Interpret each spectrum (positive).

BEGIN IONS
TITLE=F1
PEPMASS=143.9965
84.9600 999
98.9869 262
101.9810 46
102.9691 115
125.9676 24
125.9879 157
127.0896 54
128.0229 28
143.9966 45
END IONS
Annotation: Likely inorganic or metal-containing ion. (p = 0.80). Retention time: 12 s.

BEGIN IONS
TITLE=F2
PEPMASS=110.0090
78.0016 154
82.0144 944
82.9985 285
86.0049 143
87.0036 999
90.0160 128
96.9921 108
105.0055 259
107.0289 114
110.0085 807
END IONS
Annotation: Likely magnesium adduct ion: MgC3H4NO2+. A better scan would help confirm this. (p = 0.70). Retention time: 13 s.

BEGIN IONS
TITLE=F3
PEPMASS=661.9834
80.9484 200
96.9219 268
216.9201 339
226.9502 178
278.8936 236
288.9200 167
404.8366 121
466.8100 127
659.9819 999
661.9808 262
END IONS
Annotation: Likely inorganic or metal-containing ion. (p = 0.65). Retention time: 13 s.

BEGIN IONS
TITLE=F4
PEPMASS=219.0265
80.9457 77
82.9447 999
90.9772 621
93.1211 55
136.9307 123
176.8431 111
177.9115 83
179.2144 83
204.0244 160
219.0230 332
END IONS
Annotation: Likely inorganic or metal-containing ion. A better scan would help confirm this. (p = 0.78). Retention time: 14 s.

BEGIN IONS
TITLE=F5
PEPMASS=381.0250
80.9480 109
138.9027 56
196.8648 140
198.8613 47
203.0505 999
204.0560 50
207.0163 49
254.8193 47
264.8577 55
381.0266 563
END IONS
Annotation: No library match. Formula candidates: C16H15BrFN2O3+ (score 0.16, explains 54%). Retention time: 14 s.

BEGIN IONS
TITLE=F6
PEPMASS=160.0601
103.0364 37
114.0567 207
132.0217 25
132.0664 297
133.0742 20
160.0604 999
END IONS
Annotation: Ion C6H10NO4+, likely [M+H]+ of C6H9NO4; structure open. A better scan would help confirm this. (p = 0.82). Retention time: 20 s.
Candidates for C6H9NO4 [M+H]+, with the chance of each: 7% methyl 3-formyloxy-2-methyliminopropanoate, CN=C(COC=O)C(=O)OC | 7% 6-methyl-5-oxomorpholine-3-carboxylic acid, CC1OCC(C(=O)O)NC1=O | 4% 3-formyl-1,3-oxazinane-2-carboxylic acid, O=CN1CCCOC1C(=O)O | 82% not listed
Peak formulas, by exact mass: m/z 160.0604 precursor | m/z 132.0664 C5H10NO3+ loss of CO

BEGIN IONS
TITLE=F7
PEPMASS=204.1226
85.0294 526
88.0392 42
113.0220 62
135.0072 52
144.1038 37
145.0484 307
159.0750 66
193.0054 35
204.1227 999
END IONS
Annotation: The ion is C9H18NO4+. A better scan would help confirm this. (p = 0.97). Retention time: 21 s.
Peak formulas, by exact mass: m/z 204.1227 precursor | m/z 88.0392 C3H6NO2+ | m/z 85.0294 C4H5O2+

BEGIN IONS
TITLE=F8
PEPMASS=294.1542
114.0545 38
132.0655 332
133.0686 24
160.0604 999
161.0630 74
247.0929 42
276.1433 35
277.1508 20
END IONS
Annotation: Ion C12H24NO7+, likely [M+H]+ of C12H23NO7; structure open. Likely class: Carboxylic acids and derivatives. (p = 0.77). Retention time: 26 s.
Peak formulas, by exact mass: m/z 160.0604 C6H10NO4+ | m/z 132.0655 C5H10NO3+

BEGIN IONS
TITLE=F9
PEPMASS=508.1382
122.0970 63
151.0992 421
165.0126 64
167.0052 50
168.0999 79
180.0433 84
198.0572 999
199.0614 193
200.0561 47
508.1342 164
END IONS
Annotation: Tentative composition C22H26N3O9S+. Retention time: 129 s.

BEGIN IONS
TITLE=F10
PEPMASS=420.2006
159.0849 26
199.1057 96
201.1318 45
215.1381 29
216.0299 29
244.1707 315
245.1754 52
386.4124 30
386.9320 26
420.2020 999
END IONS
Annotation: Ion C22H30NO7+, likely [M+H]+ of C22H29NO7; structure open. A better scan would help confirm this. (p = 0.74). Retention time: 130 s.
Candidates for C22H29NO7 [M+H]+, with the chance of each: 35% O=C(O)C1OC(Oc2ccc3c(c2)C24CCCCC2C(C3)NCC4)C(O)C(O)C1O | 9% O=C(O)C1OC(Oc2ccc3c(c2)C24CCNC(CC2)CC4CC3)C(O)C(O)C1O | 56% not listed
Peak formulas, by exact mass: m/z 420.2020 precursor | m/z 244.1707 C16H22NO+ | m/z 216.0299 C11H6NO4+

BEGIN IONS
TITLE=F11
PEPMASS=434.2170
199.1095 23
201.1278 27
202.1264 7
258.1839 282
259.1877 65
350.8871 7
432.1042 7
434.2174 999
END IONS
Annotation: Tentative composition C23H32NO7+. A better scan would help confirm this. (p = 0.74). Retention time: 132 s.
Candidates for C23H31NO7 [M+H]+, with the chance of each: 24% dextrorphan O-glucuronide, CN1CCC23CCCCC2C1Cc1ccc(OC2OC(C(=O)O)C(O)C(O)C2O)cc13 | 3% CN1CCC23CCC1CC2CCc1ccc(OC2OC(C(=O)O)C(O)C(O)C2O)cc13 | 73% not listed
Peak formulas, by exact mass: m/z 434.2174 precursor | m/z 258.1839 C17H24NO+ | m/z 201.1278 C14H17O+

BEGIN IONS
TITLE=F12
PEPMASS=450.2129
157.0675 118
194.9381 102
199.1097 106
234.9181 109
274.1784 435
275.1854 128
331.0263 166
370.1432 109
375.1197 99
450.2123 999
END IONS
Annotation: Tentative composition C23H32NO8+. A better scan would help confirm this. Retention time: 135 s.

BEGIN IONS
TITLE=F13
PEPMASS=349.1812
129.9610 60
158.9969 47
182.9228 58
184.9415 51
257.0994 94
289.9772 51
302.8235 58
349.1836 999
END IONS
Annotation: Tentative composition C14H30NaO8+. This ion alone may not settle the call. Retention time: 139 s.

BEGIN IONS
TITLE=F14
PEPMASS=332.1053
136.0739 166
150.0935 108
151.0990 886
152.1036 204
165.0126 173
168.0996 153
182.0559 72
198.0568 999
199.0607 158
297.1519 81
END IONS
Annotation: Tentative composition C16H18N3O3S+. A better scan would help confirm this. Retention time: 144 s.

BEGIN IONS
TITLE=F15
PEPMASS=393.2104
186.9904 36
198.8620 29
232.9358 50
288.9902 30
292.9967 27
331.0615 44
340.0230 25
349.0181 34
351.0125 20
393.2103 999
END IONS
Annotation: Tentative composition C16H34NaO9+. This ion alone may not settle the call. Retention time: 145 s.

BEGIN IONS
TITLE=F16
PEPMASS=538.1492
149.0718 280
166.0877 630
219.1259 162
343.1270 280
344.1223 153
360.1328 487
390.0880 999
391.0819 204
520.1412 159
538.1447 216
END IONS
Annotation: Tentatively COc1ccc2nc(S(=O)Cc3ncc(COC4OC(C(=O)O)C(O)C(O)C4O)c(OC)c3C)[nH]c2c1 or a related isomer (C23H27N3O10S, [M+H]+). (p = 0.51). Retention time: 151 s.
Candidates for C23H27N3O10S [M+H]+, with the chance of each: 51% COc1ccc2nc(S(=O)Cc3ncc(COC4OC(C(=O)O)C(O)C(O)C4O)c(OC)c3C)[nH]c2c1 | 3% COc1ccc2nc(S(=O)Cc3ncc(C(=O)OC4OC(CO)C(O)C(O)C4O)c(OC)c3C)[nH]c2c1 (in silico) | 46% not listed
Peak formulas, by exact mass: m/z 538.1447 precursor | m/z 390.0880 C18H18N2O6S+• | m/z 343.1270 C22H19N2S+ | m/z 219.1259 C13H17NO2+• | m/z 149.0718 C8H9N2O+

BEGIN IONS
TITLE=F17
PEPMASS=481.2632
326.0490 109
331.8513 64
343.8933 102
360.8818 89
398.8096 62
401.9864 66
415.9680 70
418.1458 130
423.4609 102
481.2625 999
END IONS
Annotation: Tentative composition C20H42NaO11+. This ion alone may not settle the call. Retention time: 153 s.

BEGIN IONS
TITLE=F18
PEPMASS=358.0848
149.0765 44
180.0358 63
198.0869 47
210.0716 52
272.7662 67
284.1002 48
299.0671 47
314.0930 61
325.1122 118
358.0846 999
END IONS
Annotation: Tentative composition C17H16N3O4S+. A better scan would help confirm this. Retention time: 155 s.

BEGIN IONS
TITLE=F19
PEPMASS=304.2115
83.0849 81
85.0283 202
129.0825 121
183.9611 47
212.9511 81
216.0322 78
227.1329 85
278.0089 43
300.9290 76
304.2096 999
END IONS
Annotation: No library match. No formula scored well. By mass alone: 85.0283 C4H5O2+, 83.0849 C6H11+. Retention time: 159 s.

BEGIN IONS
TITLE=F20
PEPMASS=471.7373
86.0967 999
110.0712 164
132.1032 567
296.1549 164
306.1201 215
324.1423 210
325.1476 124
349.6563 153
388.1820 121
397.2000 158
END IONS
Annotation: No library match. No formula scored well. By mass alone: 110.0712 C5H8N3+, 86.0967 C5H12N+. Commonly read as 110.0712 (histidine immonium), 86.0967 (leucine or isoleucine immonium), though other structures fit. Retention time: 162 s.

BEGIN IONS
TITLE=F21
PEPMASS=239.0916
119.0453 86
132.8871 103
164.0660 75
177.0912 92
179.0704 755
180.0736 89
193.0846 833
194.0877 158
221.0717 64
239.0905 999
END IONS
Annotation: The ion is C12H15O5+. A better scan would help confirm this. Retention time: 162 s.

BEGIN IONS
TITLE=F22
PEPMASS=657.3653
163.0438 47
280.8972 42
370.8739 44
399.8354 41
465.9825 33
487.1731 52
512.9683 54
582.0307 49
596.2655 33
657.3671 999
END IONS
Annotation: Tentative composition C28H58NaO15+. This ion alone may not settle the call. Retention time: 163 s.

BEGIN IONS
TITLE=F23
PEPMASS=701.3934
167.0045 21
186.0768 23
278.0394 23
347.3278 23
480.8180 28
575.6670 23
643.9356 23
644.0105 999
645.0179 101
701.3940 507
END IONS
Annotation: Tentative composition C30H62NaO16+. This ion alone may not settle the call. Some main peaks are unassigned, so the spectrum may be mixed. Retention time: 165 s.

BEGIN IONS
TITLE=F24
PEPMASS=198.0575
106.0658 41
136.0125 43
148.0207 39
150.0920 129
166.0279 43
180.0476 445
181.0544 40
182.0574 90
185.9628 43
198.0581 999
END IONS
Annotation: Ion C9H12NO2S+, likely [M+H]+ of C9H11NO2S; structure open. A better scan would help confirm this. (p = 0.76). Retention time: 166 s.
Peak formulas, by exact mass: m/z 198.0581 precursor | m/z 180.0476 C9H10NOS+ loss of H2O | m/z 150.0920 C9H12NO+ loss of OS | m/z 148.0207 C8H6NS+ loss of CH6O2 | m/z 106.0658 C7H8N+ loss of C2H4O2S

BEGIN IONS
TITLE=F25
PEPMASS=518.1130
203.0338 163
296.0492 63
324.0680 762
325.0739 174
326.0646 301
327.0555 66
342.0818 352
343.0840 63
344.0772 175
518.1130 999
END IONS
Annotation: Tentatively 1-hydroxymidazolam beta-glucuronide, O=C(O)C1OC(OCc2ncc3n2-c2ccc(Cl)cc2C(c2ccccc2F)=NC3)C(O)C(O)C1O or a related isomer (C24H21ClFN3O7, [M+H]+). (p = 0.63). Retention time: 170 s.
Candidates for C24H21ClFN3O7 [M+H]+, with the chance of each: 63% 1-hydroxymidazolam beta-glucuronide, O=C(O)C1OC(OCc2ncc3n2-c2ccc(Cl)cc2C(c2ccccc2F)=NC3)C(O)C(O)C1O | 5% 4-hydroxymidazolam beta-glucuronide, Cc1ncc2n1-c1ccc(Cl)cc1C(c1ccccc1F)=NC2OC1OC(C(=O)O)C(O)C(O)C1O | 32% not listed
Peak formulas, by exact mass: m/z 518.1130 precursor | m/z 344.0772 C17H14NO7+ | m/z 326.0646 C17H12NO6+ | m/z 324.0680 C18H11FNO4+ | m/z 296.0492 C14H12ClFNO3+ | m/z 203.0338 C11H7O4+

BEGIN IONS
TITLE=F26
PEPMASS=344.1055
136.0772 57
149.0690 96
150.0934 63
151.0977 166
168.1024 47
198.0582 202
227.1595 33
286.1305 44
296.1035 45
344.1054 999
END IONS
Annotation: Tentative composition C17H18N3O3S+. Retention time: 170 s.

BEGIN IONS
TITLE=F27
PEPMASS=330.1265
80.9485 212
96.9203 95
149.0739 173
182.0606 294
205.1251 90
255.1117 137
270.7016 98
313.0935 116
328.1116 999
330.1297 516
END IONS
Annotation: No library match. Formula candidates: C17H20N3O2S+ (score 0.22, explains 41%). Retention time: 176 s.

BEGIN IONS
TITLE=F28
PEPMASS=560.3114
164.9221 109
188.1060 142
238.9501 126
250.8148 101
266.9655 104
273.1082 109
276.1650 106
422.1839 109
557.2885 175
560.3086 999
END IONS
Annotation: Tentative composition C33H42N3O5+. Retention time: 179 s.

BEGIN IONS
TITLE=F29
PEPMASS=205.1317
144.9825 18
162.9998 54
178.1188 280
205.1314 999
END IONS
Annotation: Tentative composition C10H18N2NaO+. A better scan would help confirm this. Retention time: 181 s.

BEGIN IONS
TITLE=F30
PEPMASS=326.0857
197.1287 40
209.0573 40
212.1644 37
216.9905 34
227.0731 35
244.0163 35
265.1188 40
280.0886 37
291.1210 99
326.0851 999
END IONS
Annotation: Tentative composition C18H14ClFN3+. Retention time: 183 s.

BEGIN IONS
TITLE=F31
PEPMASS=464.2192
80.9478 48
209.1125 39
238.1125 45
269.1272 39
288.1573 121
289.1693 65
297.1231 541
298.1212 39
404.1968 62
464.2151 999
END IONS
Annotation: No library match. No formula scored well. Precursor loses C2H4O2 to 404.1968. Retention time: 187 s.

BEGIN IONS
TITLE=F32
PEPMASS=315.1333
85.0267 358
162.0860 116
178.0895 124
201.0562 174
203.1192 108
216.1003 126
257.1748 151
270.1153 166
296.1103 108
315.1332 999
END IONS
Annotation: Tentative composition C17H19N2O4+. The call may need more than this one scan. Retention time: 211 s.

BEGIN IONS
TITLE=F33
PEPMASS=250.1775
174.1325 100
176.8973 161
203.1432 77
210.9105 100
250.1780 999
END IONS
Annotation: Tentative composition C13H25NNaO2+. This ion alone may not settle the call. Retention time: 217 s.

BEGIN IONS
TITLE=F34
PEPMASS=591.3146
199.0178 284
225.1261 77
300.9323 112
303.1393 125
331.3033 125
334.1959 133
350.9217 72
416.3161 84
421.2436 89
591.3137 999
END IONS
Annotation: Tentative composition C30H48NaO10+. Retention time: 219 s.

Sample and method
Sample origin: Homo sapiens
Instrument: maXis
Project: DrugMetabolism
